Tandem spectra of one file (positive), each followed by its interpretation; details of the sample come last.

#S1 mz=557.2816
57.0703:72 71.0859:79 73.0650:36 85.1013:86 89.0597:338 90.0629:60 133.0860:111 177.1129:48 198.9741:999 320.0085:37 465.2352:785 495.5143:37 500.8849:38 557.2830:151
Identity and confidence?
Small ions: 133.0860 C6H13O3+, 89.0597 C4H9O2+, 85.1013 C6H13+, 71.0859 C5H11+, 57.0703 C4H9+. Possible markers: 89.0597 (polyethylene glycol unit). Candidate ion formulas, none certain: C25H41N4O10+ (score 0.09, explains 76%). Retention time: 7.1 min.

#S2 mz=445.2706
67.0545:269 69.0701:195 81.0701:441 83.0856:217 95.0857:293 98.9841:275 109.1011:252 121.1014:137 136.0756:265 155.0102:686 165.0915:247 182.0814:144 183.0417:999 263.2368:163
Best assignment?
Ion formula probably C28H38NaO3+. This ion alone may not settle the call. Estimated probability 0.75. Retention time: 7.1 min.
Annotated peaks: 67.0545 C5H7+; 69.0701 C5H9+; 81.0701 C6H9+; 83.0856 C6H11+; 95.0857 C7H11+; 109.1011 C8H13+; 121.1014 C9H13+; 165.0915 C10H13O2+; 183.0417 C10H8NaO2+; 263.2368 C18H31O+

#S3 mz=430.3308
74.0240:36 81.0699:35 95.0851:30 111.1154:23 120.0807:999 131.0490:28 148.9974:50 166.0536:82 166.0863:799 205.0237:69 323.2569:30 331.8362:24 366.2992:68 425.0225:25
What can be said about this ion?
Tentatively the lipid FA 18:1 amide of phenylalanine (C27H43NO3, [M+H]+). Estimated probability 0.53. Retention time: 7.1 min.
Annotated peaks: 120.0807 C8H10N+; 166.0863 C9H12NO2+; 366.2992 C22H40NO3+

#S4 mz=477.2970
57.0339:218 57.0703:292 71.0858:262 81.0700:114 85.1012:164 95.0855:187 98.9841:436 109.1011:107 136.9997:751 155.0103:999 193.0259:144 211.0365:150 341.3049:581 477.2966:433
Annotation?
Ion formula probably C24H46O7P+. This ion alone may not settle the call. Estimated probability 0.75. Retention time: 7.1 min.
Annotated peaks: 57.0339 C3H5O+; 57.0703 C4H9+; 71.0858 C5H11+; 81.0700 C6H9+; 85.1012 C6H13+; 95.0855 C7H11+; 98.9841 H4O4P+; 109.1011 C8H13+; 136.9997 C3H6O4P+; 155.0103 C3H8O5P+; 193.0259 C6H10O5P+; 211.0365 C6H12O6P+; 341.3049 C21H41O3+; 477.2966 C24H46O7P+ (precursor)

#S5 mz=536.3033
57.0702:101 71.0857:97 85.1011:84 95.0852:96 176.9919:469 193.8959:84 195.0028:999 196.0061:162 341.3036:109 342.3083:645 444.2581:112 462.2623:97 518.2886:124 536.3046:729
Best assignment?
Likely the lipid LPG 18:0 (C24H49O9P, [M+Na]+). What was isolated is the M+1 isotope of that ion. Estimated probability 0.85. Retention time: 7.1 min.

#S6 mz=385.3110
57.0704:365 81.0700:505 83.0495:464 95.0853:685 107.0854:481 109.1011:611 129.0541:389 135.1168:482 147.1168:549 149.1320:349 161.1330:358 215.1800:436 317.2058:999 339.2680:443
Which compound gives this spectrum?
Ion formula C26H41O2+; adduct and structure open. Likely class: Steroids and steroid derivatives. Estimated probability 0.98. Retention time: 7.1 min.
Annotated peaks: 57.0704 C4H9+; 81.0700 C6H9+; 83.0495 C5H7O+; 95.0853 C7H11+; 107.0854 C8H11+; 109.1011 C8H13+; 135.1168 C10H15+; 147.1168 C11H15+; 149.1320 C11H17+; 161.1330 C12H17+; 215.1800 C16H23+; 339.2680 C24H35O+

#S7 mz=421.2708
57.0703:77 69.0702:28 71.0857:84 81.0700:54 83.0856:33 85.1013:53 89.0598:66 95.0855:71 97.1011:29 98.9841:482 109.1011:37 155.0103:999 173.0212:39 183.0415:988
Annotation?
Ion formula probably C21H42O6P+. Estimated probability 0.58. Retention time: 7.1 min.
Annotated peaks: 57.0703 C4H9+; 71.0857 C5H11+; 81.0700 C6H9+; 85.1013 C6H13+; 95.0855 C7H11+; 98.9841 H4O4P+; 155.0103 C3H8O5P+; 183.0415 C5H12O5P+

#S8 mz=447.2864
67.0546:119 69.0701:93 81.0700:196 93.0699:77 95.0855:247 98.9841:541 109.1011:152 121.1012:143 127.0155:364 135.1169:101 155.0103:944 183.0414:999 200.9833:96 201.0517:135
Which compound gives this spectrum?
Ion formula probably C28H40NaO3+. This ion alone may not settle the call. Estimated probability 0.89. Retention time: 7.2 min.
Annotated peaks: 67.0546 C5H7+; 69.0701 C5H9+; 81.0700 C6H9+; 93.0699 C7H9+; 95.0855 C7H11+; 109.1011 C8H13+; 121.1012 C9H13+; 127.0155 C7H4NaO+; 135.1169 C10H15+; 183.0414 C10H8NaO2+; 201.0517 C10H10NaO3+

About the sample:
Source given for the study: environmental samples
MS platform: Q Exactive
This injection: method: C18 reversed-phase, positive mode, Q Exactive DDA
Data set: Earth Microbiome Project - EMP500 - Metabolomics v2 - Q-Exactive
